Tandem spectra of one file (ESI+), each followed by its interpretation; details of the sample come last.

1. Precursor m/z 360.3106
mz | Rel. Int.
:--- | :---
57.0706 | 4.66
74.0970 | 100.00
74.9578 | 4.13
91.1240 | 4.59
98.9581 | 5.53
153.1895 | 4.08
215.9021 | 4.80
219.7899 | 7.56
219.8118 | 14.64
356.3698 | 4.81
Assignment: Small ions: 74.0970 C4H12N+. Candidate ion formulas, none certain: C20H42NO4+ (30% of fragment height). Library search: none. Retention time: 9.1 min.

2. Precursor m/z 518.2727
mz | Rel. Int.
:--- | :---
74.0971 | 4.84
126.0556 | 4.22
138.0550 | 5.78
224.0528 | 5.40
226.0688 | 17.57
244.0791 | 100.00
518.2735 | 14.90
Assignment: C26H41NNaO8+; most likely C26H41NO8 as [M+Na]+. No structure assigned. Retention time: 9.2 min.
Ranked candidates for C26H41NO8 [M+Na]+: CC(=O)NC1C(OC2(C)CCC3(C)C(CCC4(C)C(C)=C(O)C(=O)CC43)C2)OC(CO)C(O)C1O (in silico), p=0.07 | CC(=O)NC1C(OC2(C)CCC3C4(CCC5C(C)(C)CCCC53C(=O)O4)C2)OC(CO)C(O)C1O (in silico), p=0.05 | something else, p=0.88
Peak assignments: 518.2735 C26H41NNaO8+ precursor | 244.0791 C8H15NNaO6+ | 226.0688 C8H13NNaO5+ | 224.0528 C8H11NNaO5+ | 138.0550 C7H8NO2+ | 126.0556 C6H8NO2+ | 74.0971 C4H12N+

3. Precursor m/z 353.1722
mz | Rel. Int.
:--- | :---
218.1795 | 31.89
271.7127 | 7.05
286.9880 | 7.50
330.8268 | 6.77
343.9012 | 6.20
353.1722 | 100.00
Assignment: Ion formula probably C20H26NaO4+. Another ion of the same compound would help confirm this. Retention time: 9.2 min.

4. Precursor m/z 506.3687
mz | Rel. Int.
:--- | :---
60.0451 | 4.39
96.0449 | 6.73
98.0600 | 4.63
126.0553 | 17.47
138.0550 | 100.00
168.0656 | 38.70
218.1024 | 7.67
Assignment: Small ions: 168.0656 C8H10NO3+, 138.0550 C7H8NO2+, 126.0553 C6H8NO2+, 96.0449 C5H6NO+. No formula scored well. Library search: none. Retention time: 9.2 min.

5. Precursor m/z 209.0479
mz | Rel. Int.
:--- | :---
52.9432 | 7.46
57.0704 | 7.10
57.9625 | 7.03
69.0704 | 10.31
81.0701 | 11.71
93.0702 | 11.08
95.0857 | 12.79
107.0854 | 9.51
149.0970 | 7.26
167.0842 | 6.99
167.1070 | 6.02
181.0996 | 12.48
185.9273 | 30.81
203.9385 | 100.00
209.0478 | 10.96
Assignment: Reads as inorganic or metal-containing ion. Retention time: 9.4 min.

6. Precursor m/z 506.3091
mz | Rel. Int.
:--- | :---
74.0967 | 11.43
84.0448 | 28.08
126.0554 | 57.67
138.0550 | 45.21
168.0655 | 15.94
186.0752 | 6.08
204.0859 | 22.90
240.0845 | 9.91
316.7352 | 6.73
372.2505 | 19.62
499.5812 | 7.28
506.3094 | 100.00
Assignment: Small ions: 168.0655 C8H10NO3+, 138.0550 C7H8NO2+, 126.0554 C6H8NO2+, 84.0448 C4H6NO+, 74.0967 C4H12N+. No formula scored well. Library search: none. Retention time: 9.4 min.

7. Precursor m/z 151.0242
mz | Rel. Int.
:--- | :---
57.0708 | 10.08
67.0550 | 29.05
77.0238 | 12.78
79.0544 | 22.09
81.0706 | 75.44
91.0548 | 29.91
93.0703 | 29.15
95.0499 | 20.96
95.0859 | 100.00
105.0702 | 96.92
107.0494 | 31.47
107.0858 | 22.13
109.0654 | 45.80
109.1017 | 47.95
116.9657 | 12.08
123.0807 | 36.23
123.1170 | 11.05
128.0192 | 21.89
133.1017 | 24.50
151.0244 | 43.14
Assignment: Neutral losses: C2H2O3 to 77.0238. Small ions: 77.0238 C2H5O3+. No formula scored well. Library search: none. Retention time: 9.4 min.

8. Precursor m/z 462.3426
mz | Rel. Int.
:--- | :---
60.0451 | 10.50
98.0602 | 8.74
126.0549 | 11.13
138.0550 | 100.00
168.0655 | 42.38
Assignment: Ion formula probably C24H48NO7+. Retention time: 9.4 min.
Peak assignments: 168.0655 C8H10NO3+ | 138.0550 C7H8NO2+ | 126.0549 C6H8NO2+ | 98.0602 C5H8NO+ | 60.0451 C2H6NO+

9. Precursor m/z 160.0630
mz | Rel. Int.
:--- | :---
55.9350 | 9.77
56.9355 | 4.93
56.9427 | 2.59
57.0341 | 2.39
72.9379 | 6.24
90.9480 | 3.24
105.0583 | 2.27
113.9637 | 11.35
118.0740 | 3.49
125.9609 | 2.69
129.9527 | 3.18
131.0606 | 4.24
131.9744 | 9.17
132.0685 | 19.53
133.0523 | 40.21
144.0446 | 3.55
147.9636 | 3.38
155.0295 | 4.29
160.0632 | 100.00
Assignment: Neutral losses: HCN to 133.0523, CO to 132.0685. Small ions: 131.0606 C8H7N2+. No formula scored well. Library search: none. Retention time: 9.5 min.

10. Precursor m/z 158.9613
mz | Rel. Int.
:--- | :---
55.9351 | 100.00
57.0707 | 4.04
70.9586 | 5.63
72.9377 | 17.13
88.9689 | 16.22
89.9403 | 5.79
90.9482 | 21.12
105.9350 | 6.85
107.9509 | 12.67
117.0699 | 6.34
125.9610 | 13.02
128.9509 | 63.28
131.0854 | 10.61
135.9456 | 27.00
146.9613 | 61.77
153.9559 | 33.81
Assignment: Reads as inorganic or metal-containing ion. Retention time: 9.5 min.

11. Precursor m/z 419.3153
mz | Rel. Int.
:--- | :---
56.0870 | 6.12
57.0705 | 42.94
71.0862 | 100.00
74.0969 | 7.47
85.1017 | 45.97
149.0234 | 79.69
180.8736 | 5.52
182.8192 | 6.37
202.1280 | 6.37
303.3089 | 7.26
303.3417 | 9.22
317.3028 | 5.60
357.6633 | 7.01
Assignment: Small ions: 85.1017 C6H13+, 74.0969 C4H12N+. No formula scored well. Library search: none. Retention time: 9.6 min.

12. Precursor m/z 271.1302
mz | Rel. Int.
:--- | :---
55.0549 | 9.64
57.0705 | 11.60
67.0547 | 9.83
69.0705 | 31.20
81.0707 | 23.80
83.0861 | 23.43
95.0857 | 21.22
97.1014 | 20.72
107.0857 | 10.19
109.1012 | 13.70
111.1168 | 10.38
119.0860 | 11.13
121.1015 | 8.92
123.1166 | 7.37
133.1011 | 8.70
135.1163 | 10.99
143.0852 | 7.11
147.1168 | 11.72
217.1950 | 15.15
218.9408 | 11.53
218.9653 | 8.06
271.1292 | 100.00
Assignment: Small ions: 147.1168 C11H15+, 133.1011 C10H13+, 123.1166 C9H15+, 121.1015 C9H13+, 119.0860 C9H11+, 111.1168 C8H15+, 109.1012 C8H13+, 107.0857 C8H11+, 97.1014 C7H13+, 95.0857 C7H11+, 83.0861 C6H11+, 67.0547 C5H7+. No formula scored well. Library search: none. Retention time: 9.6 min.

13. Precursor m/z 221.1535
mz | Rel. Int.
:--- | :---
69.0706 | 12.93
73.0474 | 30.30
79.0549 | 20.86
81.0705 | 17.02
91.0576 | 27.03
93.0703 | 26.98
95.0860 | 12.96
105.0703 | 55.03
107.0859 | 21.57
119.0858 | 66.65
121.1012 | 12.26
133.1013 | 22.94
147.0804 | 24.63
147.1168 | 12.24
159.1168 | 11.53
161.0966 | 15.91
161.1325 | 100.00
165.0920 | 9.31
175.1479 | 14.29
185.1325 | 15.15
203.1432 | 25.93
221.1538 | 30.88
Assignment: C14H21O2+; most likely C14H20O2 as [M+H]+. No structure assigned. Retention time: 9.6 min.
Peak assignments: 221.1538 C14H21O2+ precursor | 203.1432 C14H19O+ (H2O lost) | 185.1325 C14H17+ (2 H2O lost) | 175.1479 C13H19+ (CH2O2 lost) | 165.0920 C10H13O2+ (C4H8 lost) | 161.1325 C12H17+ (C2H4O2 lost) | 161.0966 C11H13O+ (C3H8O lost) | 159.1168 C12H15+ (C2H6O2 lost) | 147.1168 C11H15+ (C3H6O2 lost) | 147.0804 C10H11O+ (C4H10O lost) | 133.1013 C10H13+ (C4H8O2 lost) | 121.1012 C9H13+ (C5H8O2 lost) | 119.0858 C9H11+ (C5H10O2 lost) | 107.0859 C8H11+ (C6H10O2 lost) | 105.0703 C8H9+ (C6H12O2 lost) | 95.0860 C7H11+ (C7H10O2 lost) | 93.0703 C7H9+ (C7H12O2 lost) | 81.0705 C6H9+ (C8H12O2 lost) | 79.0549 C6H7+ (C8H14O2 lost) | 69.0706 C5H9+ (C9H12O2 lost)

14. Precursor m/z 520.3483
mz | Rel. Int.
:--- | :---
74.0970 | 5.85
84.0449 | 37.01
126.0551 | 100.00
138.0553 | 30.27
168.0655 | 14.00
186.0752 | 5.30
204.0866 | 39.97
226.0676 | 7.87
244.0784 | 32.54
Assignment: Ion formula probably C26H50NO9+. Another ion of the same compound would help confirm this. Retention time: 9.8 min.
Peak assignments: 204.0866 C8H14NO5+ | 168.0655 C8H10NO3+

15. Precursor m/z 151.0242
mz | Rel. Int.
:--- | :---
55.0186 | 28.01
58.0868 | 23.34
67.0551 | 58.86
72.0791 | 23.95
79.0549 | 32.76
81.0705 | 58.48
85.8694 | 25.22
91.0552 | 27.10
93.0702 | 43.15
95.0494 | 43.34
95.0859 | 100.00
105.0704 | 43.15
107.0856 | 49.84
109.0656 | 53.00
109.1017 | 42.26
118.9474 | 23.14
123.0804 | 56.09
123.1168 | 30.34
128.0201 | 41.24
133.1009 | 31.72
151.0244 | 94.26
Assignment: No formula scored well. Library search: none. Retention time: 9.8 min.

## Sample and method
Species: Calothrix sp. PCC 6303
Instrument: Q Exactive HF
Extract: solid phase extraction
Setting: shaking flask culture
Material: culture supernatant
Dataset: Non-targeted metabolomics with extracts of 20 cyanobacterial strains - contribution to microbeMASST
